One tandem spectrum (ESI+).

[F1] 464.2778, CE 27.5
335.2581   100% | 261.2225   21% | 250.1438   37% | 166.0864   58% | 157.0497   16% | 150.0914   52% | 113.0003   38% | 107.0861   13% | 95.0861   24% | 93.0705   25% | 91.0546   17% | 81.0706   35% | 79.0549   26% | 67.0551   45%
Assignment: Fragments with one fitting formula: 166.0864 C9H12NO2+, 157.0497 C7H9O4+, 150.0914 C9H12NO+, 107.0861 C8H11+, 95.0861 C7H11+, 91.0546 C7H7+. Tentative formulas, best first: C22H43NO7P+ (score 0.35, explains 78%).

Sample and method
Study organism: Stemona japonica
Acquired on: Q Exactive
Study: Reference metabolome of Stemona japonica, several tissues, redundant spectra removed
